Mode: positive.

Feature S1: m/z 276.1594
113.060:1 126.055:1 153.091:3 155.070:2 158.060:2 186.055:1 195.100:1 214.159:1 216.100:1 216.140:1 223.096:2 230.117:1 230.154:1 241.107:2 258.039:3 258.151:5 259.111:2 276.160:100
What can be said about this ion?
Best ion formula, uncertain: C16H22NO3+. Estimated probability 0.88. RT 2.9 min.
Annotated peaks: 276.160 C16H22NO3+ precursor | 230.154 C15H20NO+ | 230.117 C14H16NO2+ | 214.159 C15H20N+ | 195.100 C11H15O3+ | 158.060 C10H8NO+ | 155.070 C8H11O3+ | 153.091 C9H13O2+ | 126.055 C6H8NO2+ | 113.060 C6H9O2+

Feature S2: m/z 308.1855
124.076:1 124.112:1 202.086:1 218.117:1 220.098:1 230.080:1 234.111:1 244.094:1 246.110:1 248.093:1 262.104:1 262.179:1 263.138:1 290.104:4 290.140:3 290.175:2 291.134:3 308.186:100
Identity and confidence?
Best ion formula, uncertain: C17H26NO4+. This scan alone may not settle the call. RT 3.0 min.

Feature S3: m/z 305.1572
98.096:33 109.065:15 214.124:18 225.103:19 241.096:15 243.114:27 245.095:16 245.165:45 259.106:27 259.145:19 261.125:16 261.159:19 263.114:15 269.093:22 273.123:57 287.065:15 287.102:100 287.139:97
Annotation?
Fragments with one fitting formula: 109.065 C7H9O+, 98.096 C6H12N+. RT 3.0 min.

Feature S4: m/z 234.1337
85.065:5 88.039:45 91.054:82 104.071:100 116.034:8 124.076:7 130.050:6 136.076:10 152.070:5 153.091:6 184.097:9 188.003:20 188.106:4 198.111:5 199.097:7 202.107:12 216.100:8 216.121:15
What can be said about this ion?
[M+H]+ of C10H19NO5; a weak lead is Methyl pantothenate, COC(=O)CCNC(=O)C(O)C(C)(C)CO or something close to it. Estimated probability 0.50. RT 3.1 min.
Annotated peaks: 202.107 C9H16NO4+ | 199.097 C10H15O4+ | 184.097 C9H14NO3+ | 153.091 C9H13O2+ | 152.070 C8H10NO2+ | 136.076 C8H10NO+ | 130.050 C5H8NO3+ | 124.076 C7H10NO+ | 116.034 C4H6NO3+ | 104.071 C4H10NO2+ | 91.054 C7H7+ | 88.039 C3H6NO2+ | 85.065 C5H9O+
Possible structures for C10H19NO5 [M+H]+ (probability): 16% Methyl pantothenate, COC(=O)CCNC(=O)C(O)C(C)(C)CO | 84% something else

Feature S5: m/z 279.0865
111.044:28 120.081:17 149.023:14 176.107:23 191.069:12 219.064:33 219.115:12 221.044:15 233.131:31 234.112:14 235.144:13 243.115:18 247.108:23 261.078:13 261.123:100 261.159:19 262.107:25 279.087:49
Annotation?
Mass differences fit C2H4O2 to 219.064. Fragments with one fitting formula: 120.081 C8H10N+, 111.044 C6H7O2+. Commonly read as 120.081 (phenylalanine immonium), though other structures fit. RT 3.2 min.

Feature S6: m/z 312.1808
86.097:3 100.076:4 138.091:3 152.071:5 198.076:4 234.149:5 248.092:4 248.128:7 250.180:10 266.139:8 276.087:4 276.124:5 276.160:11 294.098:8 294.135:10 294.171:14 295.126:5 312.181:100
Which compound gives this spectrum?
Best ion formula, uncertain: C16H26NO5+. Estimated probability 0.86. RT 3.3 min.
Annotated peaks: 312.181 C16H26NO5+ precursor | 294.171 C16H24NO4+ | 276.160 C16H22NO3+ | 266.139 C14H20NO4+ | 250.180 C15H24NO2+ | 248.128 C14H18NO3+ | 234.149 C14H20NO2+ | 198.076 C9H12NO4+ | 152.071 C8H10NO2+ | 138.091 C8H12NO+ | 100.076 C5H10NO+ | 86.097 C5H12N+

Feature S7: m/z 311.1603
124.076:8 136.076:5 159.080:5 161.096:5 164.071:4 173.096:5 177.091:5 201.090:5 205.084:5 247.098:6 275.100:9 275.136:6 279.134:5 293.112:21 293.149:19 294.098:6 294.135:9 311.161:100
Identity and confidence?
Best ion formula, uncertain: C15H23N2O5+. Estimated probability 0.89. RT 3.3 min.
Annotated peaks: 311.161 C15H23N2O5+ precursor | 293.149 C15H21N2O4+ | 279.134 C14H19N2O4+ | 201.090 C13H13O2+ | 177.091 C11H13O2+ | 173.096 C12H13O+ | 164.071 C9H10NO2+ | 161.096 C11H13O+ | 159.080 C11H11O+ | 136.076 C8H10NO+ | 124.076 C7H10NO+

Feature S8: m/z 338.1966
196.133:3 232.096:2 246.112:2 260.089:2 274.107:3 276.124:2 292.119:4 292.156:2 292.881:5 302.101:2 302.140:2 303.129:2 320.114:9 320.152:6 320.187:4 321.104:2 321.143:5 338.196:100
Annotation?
Best ion formula, uncertain: C18H28NO5+. Another ion of the same compound would help confirm this. RT 3.3 min.

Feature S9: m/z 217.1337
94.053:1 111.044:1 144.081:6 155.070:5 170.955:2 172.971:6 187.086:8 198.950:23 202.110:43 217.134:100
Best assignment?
Likely formula C13H16N2O ([M+H]+, ion C13H17N2O+). Estimated probability 0.81. RT 3.3 min.
Annotated peaks: 217.134 C13H17N2O+ precursor | 202.110 C12H14N2O+• | 187.086 C11H11N2O+ | 144.081 C10H10N+

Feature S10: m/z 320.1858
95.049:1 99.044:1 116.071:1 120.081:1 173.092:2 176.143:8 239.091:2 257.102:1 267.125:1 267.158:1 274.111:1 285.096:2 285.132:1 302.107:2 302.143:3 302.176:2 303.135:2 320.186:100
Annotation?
The ion is C18H26NO4+. RT 3.3 min.

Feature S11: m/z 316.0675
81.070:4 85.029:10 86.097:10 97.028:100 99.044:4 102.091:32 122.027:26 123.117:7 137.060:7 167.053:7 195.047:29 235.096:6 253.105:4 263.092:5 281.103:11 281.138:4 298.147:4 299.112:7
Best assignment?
Fragments with one fitting formula: 137.060 C8H9O2+, 102.091 C5H12NO+, 97.028 C5H5O2+, 86.097 C5H12N+, 85.029 C4H5O2+. RT 3.4 min.

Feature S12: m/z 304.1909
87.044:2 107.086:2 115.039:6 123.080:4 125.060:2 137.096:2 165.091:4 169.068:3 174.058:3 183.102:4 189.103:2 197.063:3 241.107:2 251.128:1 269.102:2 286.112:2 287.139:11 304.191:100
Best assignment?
Fragments with one fitting formula: 165.091 C10H13O2+, 137.096 C9H13O+, 125.060 C7H9O2+, 123.080 C8H11O+, 115.039 C5H7O3+, 107.086 C8H11+, 87.044 C4H7O2+. RT 3.6 min.

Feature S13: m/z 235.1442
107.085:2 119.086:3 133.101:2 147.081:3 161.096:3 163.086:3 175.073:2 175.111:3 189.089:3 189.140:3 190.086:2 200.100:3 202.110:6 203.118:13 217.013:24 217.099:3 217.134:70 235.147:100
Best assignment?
Mass differences fit H2O to 217.134, CH4O to 203.118. RT 3.6 min.

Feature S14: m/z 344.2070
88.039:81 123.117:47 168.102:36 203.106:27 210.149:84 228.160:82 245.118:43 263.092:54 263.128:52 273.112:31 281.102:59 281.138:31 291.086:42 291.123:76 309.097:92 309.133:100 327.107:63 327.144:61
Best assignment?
Reads as calcium adduct ion (CaC12H33N4O3Na+). Estimated probability 0.71. RT 3.7 min.

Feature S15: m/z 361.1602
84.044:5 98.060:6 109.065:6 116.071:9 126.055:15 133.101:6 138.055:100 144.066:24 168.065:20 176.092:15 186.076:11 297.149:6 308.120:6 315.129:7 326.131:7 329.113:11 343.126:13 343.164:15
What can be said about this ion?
Fragments with one fitting formula: 168.065 C8H10NO3+, 144.066 C6H10NO3+, 138.055 C7H8NO2+, 133.101 C10H13+, 126.055 C6H8NO2+, 116.071 C5H10NO2+, 109.065 C7H9O+, 98.060 C5H8NO+, 84.044 C4H6NO+. Ranked ion formulas (unconfirmed): C15H25N2O8+ (score 0.15, explains 75%). RT 3.8 min.

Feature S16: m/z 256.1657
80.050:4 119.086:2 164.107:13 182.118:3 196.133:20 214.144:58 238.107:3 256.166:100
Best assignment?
Likely formula C12H21N3O3 ([M+H]+, ion C12H22N3O3+). Estimated probability 0.87. RT 3.8 min.
Annotated peaks: 256.166 C12H22N3O3+ precursor | 214.144 C11H20NO3+ | 196.133 C11H18NO2+ | 182.118 C10H16NO2+ | 164.107 C10H14NO+ | 80.050 C5H6N+

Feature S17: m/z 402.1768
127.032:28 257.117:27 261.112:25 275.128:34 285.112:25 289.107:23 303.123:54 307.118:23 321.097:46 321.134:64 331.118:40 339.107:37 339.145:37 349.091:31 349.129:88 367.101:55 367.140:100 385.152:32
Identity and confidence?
Likely metal adduct ion. Estimated probability 0.85. RT 3.9 min.

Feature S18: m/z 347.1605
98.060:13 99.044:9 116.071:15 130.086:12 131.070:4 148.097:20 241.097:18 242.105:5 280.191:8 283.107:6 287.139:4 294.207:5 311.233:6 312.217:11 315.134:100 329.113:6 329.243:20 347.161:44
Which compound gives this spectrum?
Likely formula C18H22N2O5 ([M+H]+, ion C18H23N2O5+). Estimated probability 0.76. RT 3.9 min.
Annotated peaks: 347.161 C18H23N2O5+ precursor | 315.134 C17H19N2O4+ | 287.139 C16H19N2O3+ | 283.107 C16H15N2O3+ | 241.097 C14H13N2O2+ | 148.097 C6H14NO3+ | 131.070 C6H11O3+ | 130.086 C6H12NO2+ | 116.071 C5H10NO2+ | 99.044 C5H7O2+ | 98.060 C5H8NO+

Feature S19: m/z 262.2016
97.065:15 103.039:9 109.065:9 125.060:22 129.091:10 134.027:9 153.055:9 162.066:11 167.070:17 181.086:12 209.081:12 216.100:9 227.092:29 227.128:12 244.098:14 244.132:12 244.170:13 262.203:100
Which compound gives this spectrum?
Best ion formula, uncertain: C13H28NO4+. The call may need more than this one scan. RT 3.9 min.

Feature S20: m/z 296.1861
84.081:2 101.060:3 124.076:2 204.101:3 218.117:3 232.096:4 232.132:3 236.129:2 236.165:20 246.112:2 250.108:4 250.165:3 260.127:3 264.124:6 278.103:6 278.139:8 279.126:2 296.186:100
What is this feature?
Best ion formula, uncertain: C16H26NO4+. RT 3.9 min.

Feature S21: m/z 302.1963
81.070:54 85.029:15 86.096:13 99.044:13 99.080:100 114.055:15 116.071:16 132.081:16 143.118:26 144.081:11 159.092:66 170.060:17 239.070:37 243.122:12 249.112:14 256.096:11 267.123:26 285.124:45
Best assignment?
Mass differences fit C3H9N to 243.122. Fragments with one fitting formula: 159.092 C10H11N2+, 143.118 C7H15N2O+, 116.071 C5H10NO2+, 114.055 C5H8NO2+, 99.080 C6H11O+, 99.044 C5H7O2+, 86.096 C5H12N+, 85.029 C4H5O2+, 81.070 C6H9+. Commonly read as 159.092 (tryptophan immonium), though other structures fit. RT 4.0 min.

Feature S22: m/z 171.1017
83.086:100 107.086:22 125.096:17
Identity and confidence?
The ion is C9H15O3+. Estimated probability 1.00. RT 4.3 min.
Annotated peaks: 125.096 C8H13O+ | 107.086 C8H11+ | 83.086 C6H11+
Possible structures (probability): 26% Azelaic acid, O=C(O)CCCCCCCC(=O)O as [M+H-H2O]+ | 4% 3-Hexenyl pyruvate, CCC=CCCOC(=O)C(C)=O as [M+H]+ | 70% something else

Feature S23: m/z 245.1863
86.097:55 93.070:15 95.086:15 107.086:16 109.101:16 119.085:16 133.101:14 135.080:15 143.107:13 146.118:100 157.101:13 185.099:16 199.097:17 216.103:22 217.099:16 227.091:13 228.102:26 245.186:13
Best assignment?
Likely formula C12H24N2O3 ([M+H]+, ion C12H25N2O3+). Likely class: Carboxylic acids and derivatives. This scan alone may not settle the call. Estimated probability 0.86. RT 4.4 min.
Annotated peaks: 245.186 C12H25N2O3+ precursor | 146.118 C7H16NO2+ | 143.107 C8H15O2+ | 135.080 C9H11O+ | 133.101 C10H13+ | 119.085 C9H11+ | 109.101 C8H13+ | 107.086 C8H11+ | 95.086 C7H11+ | 93.070 C7H9+ | 86.097 C5H12N+
Possible structures for C12H24N2O3 [M+H]+ (probability): 10% COC(=O)C(CC(C)C)NC(=O)C(N)C(C)C | 90% something else

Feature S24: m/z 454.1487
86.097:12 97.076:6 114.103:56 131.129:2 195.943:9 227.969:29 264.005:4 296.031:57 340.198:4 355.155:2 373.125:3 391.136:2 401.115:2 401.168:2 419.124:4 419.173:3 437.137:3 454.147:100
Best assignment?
Fragments with one fitting formula: 114.103 C5H12N3+, 97.076 C5H9N2+, 86.097 C5H12N+. Commonly read as 86.097 (leucine or isoleucine immonium), though other structures fit. Ranked ion formulas (unconfirmed): C16H28N3O10S+ (score 0.11, explains 69%). RT 4.4 min.

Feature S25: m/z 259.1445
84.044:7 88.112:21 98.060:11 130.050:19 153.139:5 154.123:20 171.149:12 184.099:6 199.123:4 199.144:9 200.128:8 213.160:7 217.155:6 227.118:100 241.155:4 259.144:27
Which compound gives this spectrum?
Likely formula C15H18N2O2 ([M+H]+, ion C15H19N2O2+). This scan alone may not settle the call. Estimated probability 0.74. RT 4.5 min.
Annotated peaks: 259.144 C15H19N2O2+ precursor | 227.118 C14H15N2O+ | 199.123 C13H15N2+ | 154.123 C9H16NO+ | 98.060 C5H8NO+ | 88.112 C5H14N+ | 84.044 C4H6NO+

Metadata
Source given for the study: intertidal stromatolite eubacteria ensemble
Acquired on: Q Exactive
Preparation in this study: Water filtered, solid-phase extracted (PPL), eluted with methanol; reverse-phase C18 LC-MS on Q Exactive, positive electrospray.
Run details: material: pool water (dissolved organic matter); setting: marine water; method: C18 reverse phase, positive ESI, Q Exactive; site: S9
Data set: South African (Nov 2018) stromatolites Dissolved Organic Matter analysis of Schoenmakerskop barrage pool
